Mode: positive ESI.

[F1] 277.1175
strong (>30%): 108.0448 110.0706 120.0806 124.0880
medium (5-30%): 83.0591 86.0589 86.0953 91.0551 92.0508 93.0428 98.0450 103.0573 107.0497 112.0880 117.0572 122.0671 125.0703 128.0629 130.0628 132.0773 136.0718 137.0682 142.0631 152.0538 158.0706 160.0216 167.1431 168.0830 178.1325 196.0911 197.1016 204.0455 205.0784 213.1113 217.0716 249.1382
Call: Ion formula probably C14H17N2O4+. Retention 2.8 min.
Peaks:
- 125.0703 C6H9N2O+ (C8H8O3 lost)
- 120.0806 C8H10N+ (C6H7NO4 lost)
- 108.0448 C6H6NO+ (C8H11NO3 lost)
- 107.0497 C7H7O+ (C7H10N2O3 lost)
- 86.0953 C5H12N+ (C9H5NO4 lost)
- 86.0589 C4H8NO+ (C10H9NO3 lost)

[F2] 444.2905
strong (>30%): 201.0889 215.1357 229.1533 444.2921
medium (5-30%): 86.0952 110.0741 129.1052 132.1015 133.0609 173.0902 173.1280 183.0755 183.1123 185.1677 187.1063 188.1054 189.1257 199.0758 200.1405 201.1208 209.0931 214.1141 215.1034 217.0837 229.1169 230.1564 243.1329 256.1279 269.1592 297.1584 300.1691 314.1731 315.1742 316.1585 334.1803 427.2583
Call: Small ions: 173.1280 C8H17N2O2+, 132.1015 C6H14NO2+. Retention 2.9 min.

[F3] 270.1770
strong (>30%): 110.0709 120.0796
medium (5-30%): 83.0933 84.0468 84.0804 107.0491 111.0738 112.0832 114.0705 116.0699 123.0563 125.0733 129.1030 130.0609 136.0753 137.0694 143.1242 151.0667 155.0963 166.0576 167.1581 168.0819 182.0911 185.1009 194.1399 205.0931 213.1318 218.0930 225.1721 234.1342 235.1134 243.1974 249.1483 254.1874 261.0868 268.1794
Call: Small ions: 116.0699 C5H10NO2+, 84.0804 C5H10N+. Possible markers: 84.0804 (lysine or pipecolate immonium). Retention 3.0 min.

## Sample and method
Organism: Homo sapiens
Acquired on: maXis
Study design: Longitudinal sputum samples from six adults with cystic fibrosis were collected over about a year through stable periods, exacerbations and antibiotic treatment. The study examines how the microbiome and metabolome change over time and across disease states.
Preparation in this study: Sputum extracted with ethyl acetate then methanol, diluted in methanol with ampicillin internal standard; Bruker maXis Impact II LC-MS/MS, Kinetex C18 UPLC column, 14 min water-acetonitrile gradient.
Material: sputum
Method: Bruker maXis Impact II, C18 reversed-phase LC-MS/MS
Clinical group: cystic fibrosis
Extract: ethyl acetate and methanol
Study: Longitudinal CF Sputum Samples
